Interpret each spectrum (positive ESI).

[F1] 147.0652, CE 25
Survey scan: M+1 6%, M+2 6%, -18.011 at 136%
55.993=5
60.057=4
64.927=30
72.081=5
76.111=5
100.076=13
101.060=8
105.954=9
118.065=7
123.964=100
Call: Ion formula C6H11O4+; adduct and structure open. Much of the strong signal is not assigned to this ion. Elutes at 1425 s.

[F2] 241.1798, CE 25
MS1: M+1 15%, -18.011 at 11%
57.070=39 (C4H9+)
101.060=100 (C5H9O2+)
111.044=61 (C6H7O2+)
150.934=33
200.201=44
202.078=66
Call: Tentative composition C14H25O3+. Elutes at 1425 s.
Possible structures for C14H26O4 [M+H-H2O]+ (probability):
  dibutyladipate, CCCCOC(=O)CCCCC(=O)OCCCC 0.24
  none of these 0.76

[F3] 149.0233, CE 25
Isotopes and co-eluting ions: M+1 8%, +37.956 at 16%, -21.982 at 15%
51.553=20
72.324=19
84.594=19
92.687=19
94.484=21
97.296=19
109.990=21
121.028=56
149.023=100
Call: Ion formula C8H5O3+; adduct and structure open. This scan alone may not settle the call. Elutes at 1425 s.

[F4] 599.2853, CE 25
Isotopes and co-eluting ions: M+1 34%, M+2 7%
299.140=3
313.155=100 (C18H21N2O3+)
314.158=17
Call: Tentatively C=CC1=C(C)C(=Cc2[nH]c(Cc3[nH]c(C=C4NC(=O)C(C=C)=C4C)c(C)c3CCC(=O)OC)c(CCC(=O)O)c2C)NC1=O or a related isomer (C34H38N4O6, [M+H]+). Likely class: Tetrapyrroles and derivatives. Elutes at 1427 s.
Possible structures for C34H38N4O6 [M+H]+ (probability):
  C=CC1=C(C)C(=Cc2[nH]c(Cc3[nH]c(C=C4NC(=O)C(C)=C4C=C)c(C)c3CCC(=O)O)c(CCC(=O)OC)c2C)NC1=O 0.21
  C=CC1=C(C)C(=Cc2[nH]c(Cc3[nH]c(C=C4NC(=O)C(C)=C4C=C)c(C)c3CCC(=O)OC)c(CCC(=O)O)c2C)NC1=O 0.07
  C=CC1=C(C)C(=O)NC1=Cc1[nH]c(Cc2[nH]c(C=C3NC(=O)C(C)=C3C=C)c(C)c2CCC(=O)OC)c(CCC(=O)O)c1C 0.07
  COc1cc(-c2ccc(N(C)CCN(C)c3ccc(-c4cc(OC)c(C(C)=O)c(OC)c4)nc3)cn2)cc(OC)c1C(C)=O 0.06
  C=CC1=C(C)C(=Cc2[nH]c(Cc3[nH]c(C=C4NC(=O)C(C=C)=C4C)c(C)c3CCC(=O)OC)c(CCC(=O)O)c2C)NC1=O 0.04
  none of these 0.55

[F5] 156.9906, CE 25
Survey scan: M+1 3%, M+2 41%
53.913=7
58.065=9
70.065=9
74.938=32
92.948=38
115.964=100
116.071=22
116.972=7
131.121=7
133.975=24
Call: Likely inorganic or metal-containing ion. Elutes at 1433 s.

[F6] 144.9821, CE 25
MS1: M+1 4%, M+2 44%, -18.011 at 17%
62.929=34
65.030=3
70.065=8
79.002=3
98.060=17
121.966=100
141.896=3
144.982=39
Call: Likely inorganic or metal-containing ion. This scan alone may not settle the call. Elutes at 1435 s.

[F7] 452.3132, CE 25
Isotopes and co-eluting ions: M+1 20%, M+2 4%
155.011=6 (C3H8O5P+)
202.078=5
280.300=83 (C19H38N+)
281.303=11
298.310=38 (C19H40NO+)
299.314=8
378.277=9 (C19H41NO4P+ (loss of C3H6O2))
434.303=26 (C22H45NO5P+ (loss of H2O))
435.307=3
452.313=100 (precursor)
Call: A weak lead: LPE O-17:1, C22H46NO6P, [M+H]+. Elutes at 1442 s.

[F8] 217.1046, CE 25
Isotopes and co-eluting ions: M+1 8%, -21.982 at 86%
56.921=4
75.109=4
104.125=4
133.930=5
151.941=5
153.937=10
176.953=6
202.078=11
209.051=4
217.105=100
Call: Likely inorganic or metal-containing ion. This scan alone may not settle the call. Elutes at 1442 s.

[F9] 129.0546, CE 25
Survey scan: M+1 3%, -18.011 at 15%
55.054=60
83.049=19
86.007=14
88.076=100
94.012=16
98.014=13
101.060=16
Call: Ion formula C6H9O3+; adduct and structure open. Possibly formed in the source. Elutes at 1449 s.

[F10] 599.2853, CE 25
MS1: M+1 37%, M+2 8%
202.078=3
299.139=3
313.155=100 (C18H21N2O3+)
314.158=12
Call: Tentatively C=CC1=C(C)C(=Cc2[nH]c(Cc3[nH]c(C=C4NC(=O)C(C=C)=C4C)c(C)c3CCC(=O)OC)c(CCC(=O)O)c2C)NC1=O or a related isomer (C34H38N4O6, [M+H]+). Elutes at 1450 s.
Possible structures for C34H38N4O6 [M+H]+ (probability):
  C=CC1=C(C)C(=Cc2[nH]c(Cc3[nH]c(C=C4NC(=O)C(C)=C4C=C)c(C)c3CCC(=O)O)c(CCC(=O)OC)c2C)NC1=O 0.21
  C=CC1=C(C)C(=Cc2[nH]c(Cc3[nH]c(C=C4NC(=O)C(C)=C4C=C)c(C)c3CCC(=O)OC)c(CCC(=O)O)c2C)NC1=O 0.07
  C=CC1=C(C)C(=O)NC1=Cc1[nH]c(Cc2[nH]c(C=C3NC(=O)C(C)=C3C=C)c(C)c2CCC(=O)OC)c(CCC(=O)O)c1C 0.07
  COc1cc(-c2ccc(N(C)CCN(C)c3ccc(-c4cc(OC)c(C(C)=O)c(OC)c4)nc3)cn2)cc(OC)c1C(C)=O 0.06
  C=CC1=C(C)C(=Cc2[nH]c(Cc3[nH]c(C=C4NC(=O)C(C=C)=C4C)c(C)c3CCC(=O)OC)c(CCC(=O)O)c2C)NC1=O 0.04
  none of these 0.55

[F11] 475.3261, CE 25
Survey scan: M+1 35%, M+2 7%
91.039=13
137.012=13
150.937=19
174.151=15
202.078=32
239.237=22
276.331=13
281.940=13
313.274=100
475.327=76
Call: Losses from the precursor: C6H10O5 to 313.274. Fragments with one fitting formula: 91.039 C3H7O3+. Elutes at 1452 s.

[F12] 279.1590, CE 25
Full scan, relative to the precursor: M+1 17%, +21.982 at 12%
149.023=100 (C8H5O3+)
150.027=6
Call: Likely formula C16H22O4 ([M+H]+, ion C16H23O4+). Elutes at 1452 s.
Possible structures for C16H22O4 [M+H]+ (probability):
  Dibutyl phthalate, CCCCOC(=O)c1ccccc1C(=O)OCCCC 0.30
  Diisobutyl phthalate, CC(C)COC(=O)c1ccccc1C(=O)OCC(C)C 0.09
  none of these 0.61

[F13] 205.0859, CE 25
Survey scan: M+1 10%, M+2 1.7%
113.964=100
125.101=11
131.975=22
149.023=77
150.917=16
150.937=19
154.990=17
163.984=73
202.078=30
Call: Tentative composition C12H13O3+. The call may need more than this one scan. Much of the strong signal is not assigned to this ion. Elutes at 1453 s.

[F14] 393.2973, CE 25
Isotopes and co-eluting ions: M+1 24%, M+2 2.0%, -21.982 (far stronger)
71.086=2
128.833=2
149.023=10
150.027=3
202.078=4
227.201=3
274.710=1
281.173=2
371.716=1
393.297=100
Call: Tentative composition C22H42NaO4+. Elutes at 1460 s.

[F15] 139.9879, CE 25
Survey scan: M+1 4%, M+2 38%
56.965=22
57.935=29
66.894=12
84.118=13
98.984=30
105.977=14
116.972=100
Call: Likely inorganic or metal-containing ion. Elutes at 1460 s.

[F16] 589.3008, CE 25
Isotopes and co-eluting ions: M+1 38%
180.102=31 (C10H14NO2+)
181.105=2
297.123=4
299.139=100 (C17H19N2O3+)
300.142=15
303.170=40 (C17H23N2O3+)
304.173=6
464.218=8 (C26H30N3O5+)
465.221=3
Call: Tentatively C=CC1=C(C)C(Cc2[nH]c(Cc3[nH]c(C=C4NC(=O)C(C)=C4CC)c(C)c3CCC(=O)O)c(CCC(=O)O)c2C)NC1=O or a related isomer (C33H40N4O6, [M+H]+). Elutes at 1460 s.

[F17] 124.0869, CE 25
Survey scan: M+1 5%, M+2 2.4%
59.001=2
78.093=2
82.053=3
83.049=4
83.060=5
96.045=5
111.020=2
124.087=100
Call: Tentative composition C6H10N3+. Elutes at 1461 s.

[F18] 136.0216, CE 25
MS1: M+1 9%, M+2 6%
53.927=1
53.997=1
94.065=1
109.011=4 (C6H5S+ (loss of HCN))
136.021=100 (precursor)
Call: Tentative composition C7H6NS+. Elutes at 1469 s.

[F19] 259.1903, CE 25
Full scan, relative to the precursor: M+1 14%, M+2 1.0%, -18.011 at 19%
55.054=11 (C4H7+)
57.070=15 (C4H9+)
71.086=22 (C5H11+)
72.936=8
101.060=80 (C5H9O2+)
111.044=72 (C6H7O2+)
129.055=100 (C6H9O3+)
147.065=68 (C6H11O4+)
199.210=8
202.078=18
Call: [M+H]+ of C14H26O4; probably Mono(2-ethylhexyl) adipate, CCCCC(CC)COC(=O)CCCCC(=O)O or a near isomer. Likely class: Fatty Acyls. Elutes at 1470 s.
Possible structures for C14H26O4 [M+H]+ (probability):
  Mono(2-ethylhexyl) adipate, CCCCC(CC)COC(=O)CCCCC(=O)O 0.20
  Diisobutyl adipate, CC(C)COC(=O)CCCCC(=O)OCC(C)C 0.04
  none of these 0.76

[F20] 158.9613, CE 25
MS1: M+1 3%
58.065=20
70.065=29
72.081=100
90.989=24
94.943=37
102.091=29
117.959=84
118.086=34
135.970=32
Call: Likely inorganic or metal-containing ion. Elutes at 1471 s.

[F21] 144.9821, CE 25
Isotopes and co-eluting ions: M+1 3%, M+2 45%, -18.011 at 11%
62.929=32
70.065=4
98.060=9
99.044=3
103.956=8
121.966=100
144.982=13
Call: Likely inorganic or metal-containing ion. Elutes at 1479 s.

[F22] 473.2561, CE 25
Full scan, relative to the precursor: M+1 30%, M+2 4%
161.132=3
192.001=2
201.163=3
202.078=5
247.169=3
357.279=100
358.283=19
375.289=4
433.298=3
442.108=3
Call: Ion formula C24H41O7S+; adduct and structure open. Elutes at 1483 s.

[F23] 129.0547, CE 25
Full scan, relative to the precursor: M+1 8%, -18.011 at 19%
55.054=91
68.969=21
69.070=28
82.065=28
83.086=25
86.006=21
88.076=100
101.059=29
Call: Ion formula C6H9O3+; adduct and structure open. Much of the strong signal is not assigned to this ion. Elutes at 1488 s.

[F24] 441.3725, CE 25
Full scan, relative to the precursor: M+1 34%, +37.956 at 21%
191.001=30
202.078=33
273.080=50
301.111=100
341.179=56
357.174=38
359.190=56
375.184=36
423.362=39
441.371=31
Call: Tentative composition C30H49O2+. Much of the strong signal is not assigned to this ion. Elutes at 1488 s.

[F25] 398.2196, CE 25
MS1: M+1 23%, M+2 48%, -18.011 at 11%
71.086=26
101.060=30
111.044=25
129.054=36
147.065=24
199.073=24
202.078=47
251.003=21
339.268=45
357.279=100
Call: Fragments with one fitting formula: 147.065 C6H11O4+, 129.054 C6H9O3+, 111.044 C6H7O2+, 101.060 C5H9O2+, 71.086 C5H11+. Elutes at 1489 s.

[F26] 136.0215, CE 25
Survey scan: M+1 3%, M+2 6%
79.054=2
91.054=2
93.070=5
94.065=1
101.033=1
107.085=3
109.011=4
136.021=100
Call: Ion formula C7H6NS+; adduct and structure open. This scan alone may not settle the call. Elutes at 1489 s.

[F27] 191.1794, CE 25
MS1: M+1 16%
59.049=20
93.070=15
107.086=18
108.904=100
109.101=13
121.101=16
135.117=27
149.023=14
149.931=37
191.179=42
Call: Ion formula C14H23+; adduct and structure open. Much of the strong signal is not assigned to this ion. Elutes at 1490 s.

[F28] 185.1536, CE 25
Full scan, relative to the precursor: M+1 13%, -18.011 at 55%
55.054=61 (C4H7+)
69.070=93 (C5H9+)
83.085=94 (C6H11+)
93.070=62 (C7H9+ (loss of C4H12O2))
98.060=47
107.086=25 (C8H11+ (loss of C3H10O2))
120.965=25
149.132=100 (C11H17+ (loss of 2 H2O))
150.932=25
167.143=69 (C11H19O+ (loss of H2O))
Call: Ion formula C11H21O2+; adduct and structure open. This scan alone may not settle the call. Elutes at 1491 s.
Possible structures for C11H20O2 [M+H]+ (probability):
  CCCCCCC1(C)CCC(=O)O1 0.26
  delta-Undecalactone, CCCCCCC1CCCC(=O)O1 0.05
  none of these 0.69

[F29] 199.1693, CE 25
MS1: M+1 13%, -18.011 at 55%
55.054=51 (C4H7+)
69.070=76 (C5H9+)
74.096=49
83.086=79 (C6H11+)
97.101=54 (C7H13+)
114.971=92
115.964=70
117.959=100
163.148=82 (C12H19+ (loss of 2 H2O))
181.159=58 (C12H21O+ (loss of H2O))
Call: Ion formula C12H23O2+; adduct and structure open. Elutes at 1494 s.

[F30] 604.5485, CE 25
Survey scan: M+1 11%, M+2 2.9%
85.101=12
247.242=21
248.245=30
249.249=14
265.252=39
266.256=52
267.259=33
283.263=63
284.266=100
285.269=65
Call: Fragments with one fitting formula: 85.101 C6H13+. Elutes at 1494 s.

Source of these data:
Organism: Homo sapiens
Instrument: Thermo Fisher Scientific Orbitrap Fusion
Sample metadata: material: infant stool; clinical group: maternal vitamin D deficient (25-D <20 ng/mL); extract: methanol; sample source: Infant Stool MS Ionization; chromatography: Reversed phase; Phenomenex Luna C18 (100 mm x 1 mm, 3-micron, 100 angstrom Pore); vitamin d status: Low
Dataset: Maternal Vitamin D Status Influences Neuroactive Metabolites in Breast Milk and Shapes the Infant Gut Metabolome
